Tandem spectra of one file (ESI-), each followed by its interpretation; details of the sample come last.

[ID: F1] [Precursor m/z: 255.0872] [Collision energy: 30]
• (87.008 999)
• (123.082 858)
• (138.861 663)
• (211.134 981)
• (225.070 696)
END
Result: Ion formula C12H15O6-; adduct and structure open. The spectrum may be mixed. Observed at 8.3 min.

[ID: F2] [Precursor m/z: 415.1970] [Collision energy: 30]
• (59.014 999) <C2H3O2->
• (75.955 147)
• (87.009 215) <C3H3O3->
• (107.015 144)
• (324.935 146)
END
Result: Best ion formula, uncertain: C20H31O9-. The spectrum may be mixed. Observed at 8.3 min.

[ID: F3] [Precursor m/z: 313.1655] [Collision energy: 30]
• (59.014 999) <C2H3O2->
• (75.989 137)
• (87.009 226) <C3H3O3->
• (91.022 250)
• (161.193 155)
• (196.955 205)
• (295.229 207)
• (313.166 331) <C16H25O6- (precursor)>
END
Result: Ion formula C16H25O6-; adduct and structure open. This scan alone may not settle the call. The spectrum may be mixed. Observed at 8.3 min.

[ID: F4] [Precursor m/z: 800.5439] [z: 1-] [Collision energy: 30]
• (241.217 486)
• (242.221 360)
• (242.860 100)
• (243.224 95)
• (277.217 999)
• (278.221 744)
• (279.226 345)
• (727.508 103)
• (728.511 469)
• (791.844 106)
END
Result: [M+HCOO]- of PC 34:3, C42H78NO8P. Observed at 8.3 min.

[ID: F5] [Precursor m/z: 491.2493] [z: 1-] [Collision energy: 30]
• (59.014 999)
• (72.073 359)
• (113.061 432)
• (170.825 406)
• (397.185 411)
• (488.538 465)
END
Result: Best ion formula, uncertain: C23H39O11-. This scan alone may not settle the call. The spectrum may be mixed. Observed at 8.3 min.

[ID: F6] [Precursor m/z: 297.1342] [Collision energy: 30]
• (153.942 933)
• (215.093 999) <C10H15O5- (C5H6O lost)>
END
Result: Ion formula C15H21O6-; adduct and structure open. This scan alone may not settle the call. The spectrum may be mixed. Observed at 8.3 min.

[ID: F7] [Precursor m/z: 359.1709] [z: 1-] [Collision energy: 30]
• (59.014 999) <C2H3O2->
• (87.009 165) <C3H3O3->
• (210.202 109)
• (289.095 119)
END
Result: Best ion formula, uncertain: C17H27O8-. Observed at 8.3 min.

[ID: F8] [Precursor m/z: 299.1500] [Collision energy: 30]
• (59.014 999) <C2H3O2->
• (69.919 275)
• (87.009 425) <C3H3O3->
• (299.150 683) <C15H23O6- (precursor)>
END
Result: Best ion formula, uncertain: C15H23O6-. The spectrum may be mixed. Observed at 8.3 min.

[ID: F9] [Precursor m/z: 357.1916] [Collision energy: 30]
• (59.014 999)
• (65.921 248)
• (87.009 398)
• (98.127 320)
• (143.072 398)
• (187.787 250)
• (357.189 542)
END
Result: No confident match or formula. The spectrum may be mixed. Observed at 8.3 min.

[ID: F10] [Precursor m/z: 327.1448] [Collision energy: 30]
• (59.014 999) <C2H3O2->
• (87.009 506) <C3H3O3->
• (309.246 454)
• (327.145 677) <C16H23O7- (precursor)>
END
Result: Best ion formula, uncertain: C16H23O7-. This scan alone may not settle the call. The spectrum may be mixed. Observed at 8.3 min.

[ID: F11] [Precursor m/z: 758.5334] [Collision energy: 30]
• (241.218 387)
• (279.233 999) <C18H31O2->
• (279.269 106) <C19H35O->
• (293.213 224) <C18H29O3->
• (295.232 122)
• (452.829 88)
• (461.747 88)
• (586.080 87)
END
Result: Ion C41H77NO9P-, likely [M-H]- of C41H78NO9P; structure open. The spectrum may be mixed. Observed at 8.3 min.

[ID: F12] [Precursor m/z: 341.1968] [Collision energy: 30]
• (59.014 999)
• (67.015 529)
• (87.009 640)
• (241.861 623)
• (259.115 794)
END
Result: Best ion formula, uncertain: C18H29O6-. The spectrum may be mixed. Observed at 8.3 min.

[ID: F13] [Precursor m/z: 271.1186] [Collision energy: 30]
• (59.014 383) <C2H3O2->
• (61.078 191)
• (87.009 528) <C3H3O3->
• (121.997 174)
• (141.092 200) <C8H13O2->
• (152.064 181)
• (271.119 999) <C13H19O6- (precursor)>
END
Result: Ion formula C13H19O6-; adduct and structure open. This scan alone may not settle the call. The spectrum may be mixed. Observed at 8.3 min.

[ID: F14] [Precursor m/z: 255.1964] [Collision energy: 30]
• (59.014 54) <C2H3O2->
• (87.008 76) <C3H3O3->
• (255.197 999) <C15H27O3- (precursor)>
END
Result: Ion formula C15H27O3-; adduct and structure open. This scan alone may not settle the call. The spectrum may be mixed. Observed at 8.3 min.

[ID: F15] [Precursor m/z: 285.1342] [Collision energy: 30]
• (59.014 999) <C2H3O2->
• (70.081 230)
• (87.009 421) <C3H3O3->
• (99.046 271) <C5H7O2->
• (267.197 287)
• (285.134 387) <C14H21O6- (precursor)>
END
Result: Best ion formula, uncertain: C14H21O6-. The spectrum may be mixed. Observed at 8.3 min.

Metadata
Organism: Caenorhabditis elegans
Instrument: Thermo Orbitrap ID-X Tribrid
Sample: method: negative mode lipidomics, C18; medium: NGM plates with OP50, 51 mM NaCl; time: day 1 adult; genotype: wild type; material: whole worms (day 1 adults); sample source: C.Elegans tissue
Study: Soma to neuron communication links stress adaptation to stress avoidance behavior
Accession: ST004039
